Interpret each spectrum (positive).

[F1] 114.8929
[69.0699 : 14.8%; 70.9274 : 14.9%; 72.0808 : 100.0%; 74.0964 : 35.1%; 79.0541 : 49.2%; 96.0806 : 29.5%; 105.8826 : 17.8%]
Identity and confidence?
Unknown. Retention time: 0.0 min.

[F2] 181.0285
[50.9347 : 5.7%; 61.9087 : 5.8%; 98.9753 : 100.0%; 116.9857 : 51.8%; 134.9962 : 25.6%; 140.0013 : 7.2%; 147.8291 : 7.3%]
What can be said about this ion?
Reads as inorganic or metal-containing ion. Retention time: 0.4 min.

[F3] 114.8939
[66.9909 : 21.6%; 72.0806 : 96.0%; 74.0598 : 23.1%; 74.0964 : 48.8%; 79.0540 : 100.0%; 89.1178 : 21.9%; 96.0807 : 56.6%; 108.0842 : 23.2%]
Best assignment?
No confident match or formula. Retention time: 0.4 min.

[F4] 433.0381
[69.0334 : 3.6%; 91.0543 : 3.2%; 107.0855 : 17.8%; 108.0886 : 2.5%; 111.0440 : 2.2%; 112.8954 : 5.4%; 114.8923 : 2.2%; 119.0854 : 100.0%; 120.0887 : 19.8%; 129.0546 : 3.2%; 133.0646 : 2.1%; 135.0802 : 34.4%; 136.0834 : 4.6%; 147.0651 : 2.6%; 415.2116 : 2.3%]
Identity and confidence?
Fragments with one fitting formula: 135.0802 C9H11O+, 119.0854 C9H11+, 107.0855 C8H11+. Tentative formulas, best first: C23H13O7S+, score 0.69. If right, neutral C23H12O7S, [M+H]+. Retention time: 0.5 min.

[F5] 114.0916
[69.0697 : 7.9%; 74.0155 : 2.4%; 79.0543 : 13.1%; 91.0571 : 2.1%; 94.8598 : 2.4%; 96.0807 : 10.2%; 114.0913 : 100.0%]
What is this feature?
[M+H]+ of C6H11NO; a weak lead is Caprolactam, OC1=NCCCCC1 or something close to it. Retention time: 0.5 min.
Assigned peaks: m/z 114.0913 C6H12NO+ (precursor); m/z 96.0807 C6H10N+ loss of H2O; m/z 79.0543 C6H7+ loss of H2O + NH3; m/z 69.0697 C5H9+ loss of CH3NO
Ranked candidates for C6H11NO [M+H]+: 0.31 Caprolactam, OC1=NCCCCC1; 0.06 2-iminocyclohexan-1-ol, N=C1CCCCC1O; 0.05 4-aminocyclohex-3-en-1-ol, NC1=CCC(O)CC1; 0.05 Cyclohexanone oxime, ON=C1CCCCC1; 0.53 not listed

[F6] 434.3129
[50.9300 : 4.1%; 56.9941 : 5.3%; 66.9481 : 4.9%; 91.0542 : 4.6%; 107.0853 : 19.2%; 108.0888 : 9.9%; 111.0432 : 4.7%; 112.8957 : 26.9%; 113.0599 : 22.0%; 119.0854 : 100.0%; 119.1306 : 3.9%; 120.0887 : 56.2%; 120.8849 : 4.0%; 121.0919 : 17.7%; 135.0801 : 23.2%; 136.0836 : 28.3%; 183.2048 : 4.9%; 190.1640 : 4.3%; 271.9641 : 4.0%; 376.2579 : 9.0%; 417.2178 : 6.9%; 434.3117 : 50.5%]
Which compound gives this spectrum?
Fragments with one fitting formula: 135.0801 C9H11O+, 119.0854 C9H11+, 113.0599 C6H9O2+, 107.0853 C8H11+. Retention time: 0.5 min.

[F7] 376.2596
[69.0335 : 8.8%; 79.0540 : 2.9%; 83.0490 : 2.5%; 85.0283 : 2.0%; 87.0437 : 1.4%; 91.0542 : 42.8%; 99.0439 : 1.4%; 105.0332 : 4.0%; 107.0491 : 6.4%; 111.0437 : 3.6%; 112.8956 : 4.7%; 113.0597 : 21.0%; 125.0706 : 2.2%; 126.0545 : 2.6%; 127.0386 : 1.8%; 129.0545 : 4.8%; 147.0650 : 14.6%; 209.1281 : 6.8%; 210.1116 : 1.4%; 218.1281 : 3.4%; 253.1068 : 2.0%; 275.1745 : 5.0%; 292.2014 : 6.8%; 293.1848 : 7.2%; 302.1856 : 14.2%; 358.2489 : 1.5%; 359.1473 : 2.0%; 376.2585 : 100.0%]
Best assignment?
[M+H]+ of C21H33N3O3; a weak lead is CC(C)(C)C(=O)Nc1cc(NC(=O)C(C)(C)C)cc(NC(=O)C(C)(C)C)c1 or something close to it. Retention time: 0.5 min.
Assigned peaks: m/z 376.2585 C21H34N3O3+ (precursor); m/z 302.1856 C17H24N3O2+ loss of C4H10O; m/z 293.1848 C16H25N2O3+ loss of C5H9N; m/z 292.2014 C16H26N3O2+ loss of C5H8O; m/z 275.1745 C16H23N2O2+ loss of C5H11NO; m/z 218.1281 C12H16N3O+ loss of C9H18O2; m/z 209.1281 C11H17N2O2+ loss of C10H17NO; m/z 129.0545 C6H9O3+; m/z 127.0386 C6H7O3+; m/z 126.0545 C6H8NO2+; m/z 125.0706 C6H9N2O+; m/z 113.0597 C6H9O2+; m/z 111.0437 C6H7O2+; m/z 107.0491 C7H7O+; m/z 105.0332 C7H5O+; m/z 91.0542 C7H7+; m/z 85.0283 C4H5O2+; m/z 83.0490 C5H7O+; m/z 79.0540 C6H7+; m/z 69.0335 C4H5O+
Ranked candidates for C21H33N3O3 [M+H]+: 0.42 CC(C)(C)C(=O)Nc1cc(NC(=O)C(C)(C)C)cc(NC(=O)C(C)(C)C)c1; 0.05 N-[3,5-bis(2-methylbutanoylamino)phenyl]-2-methylbutanamide, CCC(C)C(=O)Nc1cc(NC(=O)C(C)CC)cc(NC(=O)C(C)CC)c1; 0.53 not listed

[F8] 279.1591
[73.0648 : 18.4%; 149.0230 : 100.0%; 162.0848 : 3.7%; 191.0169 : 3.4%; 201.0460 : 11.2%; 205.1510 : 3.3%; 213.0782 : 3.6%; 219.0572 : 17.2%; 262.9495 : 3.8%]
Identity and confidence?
C16H23O4+; most likely C16H22O4 as [M+H]+. No structure assigned. Class: Benzene and substituted derivatives. A better scan would help confirm this. Retention time: 0.6 min.
Assigned peaks: m/z 149.0230 C8H5O3+ loss of C8H18O; m/z 73.0648 C4H9O+
Ranked candidates for C16H22O4 [M+H]+: 0.30 Dibutyl phthalate, CCCCOC(=O)c1ccccc1C(=O)OCCCC; 0.09 Diisobutyl phthalate, CC(C)COC(=O)c1ccccc1C(=O)OCC(C)C; 0.61 not listed

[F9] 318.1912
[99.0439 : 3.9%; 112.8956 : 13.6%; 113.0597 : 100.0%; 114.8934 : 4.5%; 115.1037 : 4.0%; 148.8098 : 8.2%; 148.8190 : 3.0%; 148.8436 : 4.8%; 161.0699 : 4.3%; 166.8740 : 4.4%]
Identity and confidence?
Tentative composition C15H28NO6+. Retention time: 0.6 min.
Assigned peaks: m/z 113.0597 C6H9O2+

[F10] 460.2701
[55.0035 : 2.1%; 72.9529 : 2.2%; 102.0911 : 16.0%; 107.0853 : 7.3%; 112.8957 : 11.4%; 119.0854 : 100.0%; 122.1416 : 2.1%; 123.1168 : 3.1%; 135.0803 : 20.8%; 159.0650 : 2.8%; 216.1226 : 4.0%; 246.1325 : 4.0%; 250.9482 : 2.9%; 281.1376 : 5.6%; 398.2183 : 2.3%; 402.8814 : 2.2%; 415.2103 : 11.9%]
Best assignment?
Tentative composition C26H38NO6+. A better scan would help confirm this. Retention time: 0.6 min.
Assigned peaks: m/z 415.2103 C24H31O6+ loss of C2H7N; m/z 281.1376 C15H21O5+ loss of C11H17NO; m/z 216.1226 C10H18NO4+; m/z 135.0803 C9H11O+; m/z 119.0854 C9H11+; m/z 107.0853 C8H11+; m/z 102.0911 C5H12NO+

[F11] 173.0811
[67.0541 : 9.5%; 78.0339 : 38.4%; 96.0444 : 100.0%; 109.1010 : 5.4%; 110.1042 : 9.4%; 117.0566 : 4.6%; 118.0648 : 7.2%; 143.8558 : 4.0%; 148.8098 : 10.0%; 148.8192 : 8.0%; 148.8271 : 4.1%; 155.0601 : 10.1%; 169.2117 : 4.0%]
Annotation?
Fragments with one fitting formula: 118.0648 C8H8N+, 96.0444 C5H6NO+, 78.0339 C5H4N+, 67.0541 C5H7+. Retention time: 0.6 min.

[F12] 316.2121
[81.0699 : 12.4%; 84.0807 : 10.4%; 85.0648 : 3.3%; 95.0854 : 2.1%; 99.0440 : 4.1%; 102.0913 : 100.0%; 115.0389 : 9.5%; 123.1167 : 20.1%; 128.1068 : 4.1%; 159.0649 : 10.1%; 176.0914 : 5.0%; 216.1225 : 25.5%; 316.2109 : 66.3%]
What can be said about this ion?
Tentatively COC(=O)CCC(=O)OCCN1C(C)(C)CC(O)CC1(C)C (C16H29NO5, [M+H]+). Class: Fatty Acyls. Retention time: 0.6 min.
Assigned peaks: m/z 316.2109 C16H30NO5+ (precursor); m/z 216.1225 C10H18NO4+ loss of C6H12O; m/z 176.0914 C7H14NO4+ loss of C9H16O; m/z 159.0649 C7H11O4+ loss of C9H19NO; m/z 128.1068 C7H14NO+ loss of C9H16O4; m/z 123.1167 C9H15+ loss of C7H15NO5; m/z 115.0389 C5H7O3+; m/z 102.0913 C5H12NO+; m/z 99.0440 C5H7O2+; m/z 84.0807 C5H10N+; m/z 81.0699 C6H9+
Ranked candidates for C16H29NO5 [M+H]+: 0.61 COC(=O)CCC(=O)OCCN1C(C)(C)CC(O)CC1(C)C; 0.07 C=C(CC(=O)OC)OOCCN1C(C)(C)CC(O)CC1(C)C; 0.05 COC(=O)CCC(=O)OCCN1C(C)(C)CCC(O)C1(C)C; 0.27 not listed

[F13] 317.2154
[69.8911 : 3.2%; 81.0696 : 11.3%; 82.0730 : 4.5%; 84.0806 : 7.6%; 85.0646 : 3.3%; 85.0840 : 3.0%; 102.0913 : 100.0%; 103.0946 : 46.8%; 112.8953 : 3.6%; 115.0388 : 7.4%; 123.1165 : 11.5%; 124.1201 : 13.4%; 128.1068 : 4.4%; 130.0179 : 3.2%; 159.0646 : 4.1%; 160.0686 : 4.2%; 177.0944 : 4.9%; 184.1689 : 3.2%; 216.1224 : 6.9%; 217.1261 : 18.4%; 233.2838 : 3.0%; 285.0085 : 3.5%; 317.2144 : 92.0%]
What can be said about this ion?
Tentatively COC(=O)CCC(=O)OCCN1C(C)(C)CC(O)CC1(C)C (C16H29NO5, [M+H]+). What was isolated is the M+1 isotope of that ion. Retention time: 0.6 min.

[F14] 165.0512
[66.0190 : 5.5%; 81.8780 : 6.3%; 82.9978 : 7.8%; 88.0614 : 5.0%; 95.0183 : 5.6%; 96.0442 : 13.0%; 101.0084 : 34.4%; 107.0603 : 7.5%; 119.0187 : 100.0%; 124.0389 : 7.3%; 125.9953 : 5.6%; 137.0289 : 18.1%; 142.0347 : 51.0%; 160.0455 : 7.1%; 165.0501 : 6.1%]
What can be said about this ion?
Likely magnesium adduct ion: MgC6H9N2O2+. Retention time: 0.7 min.

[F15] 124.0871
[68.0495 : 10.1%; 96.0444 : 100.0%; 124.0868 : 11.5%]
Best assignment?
Tentative composition C6H10N3+. Much of the strong signal is not assigned to this ion. Retention time: 0.7 min.

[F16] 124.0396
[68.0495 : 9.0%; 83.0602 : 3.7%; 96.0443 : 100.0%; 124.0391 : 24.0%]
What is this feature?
C6H6NO2+; most likely C6H5NO2 as [M+H]+. No structure assigned. Retention time: 0.8 min.
Assigned peaks: m/z 124.0391 C6H6NO2+ (precursor); m/z 96.0443 C5H6NO+ loss of CO; m/z 68.0495 C4H6N+ loss of C2O2
Ranked candidates for C6H5NO2 [M+H]+: 0.40 Picolinic acid, O=C(O)c1ccccn1; 0.05 2-Hydroxy-4-imino-2,5-cyclohexadienone, NC1=CC(=O)C(=O)C=C1; 0.55 not listed

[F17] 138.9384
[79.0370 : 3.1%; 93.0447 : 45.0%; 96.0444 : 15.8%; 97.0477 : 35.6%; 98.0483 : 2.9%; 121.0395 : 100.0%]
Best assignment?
Unassigned. Retention time: 0.8 min.

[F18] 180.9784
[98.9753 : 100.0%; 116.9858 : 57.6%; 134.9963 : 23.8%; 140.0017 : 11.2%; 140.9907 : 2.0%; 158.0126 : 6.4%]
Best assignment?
Reads as inorganic or metal-containing ion. Retention time: 0.9 min.

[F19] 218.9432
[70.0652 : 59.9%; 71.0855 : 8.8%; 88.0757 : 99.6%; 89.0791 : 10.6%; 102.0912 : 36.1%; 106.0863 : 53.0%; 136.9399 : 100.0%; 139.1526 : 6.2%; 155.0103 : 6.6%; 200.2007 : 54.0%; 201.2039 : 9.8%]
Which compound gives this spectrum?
No annotation. Retention time: 0.9 min.

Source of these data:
Acquired on: Thermo Fusion
Method: positive ion mode
Run type: standard
Material: metabolite standards
Data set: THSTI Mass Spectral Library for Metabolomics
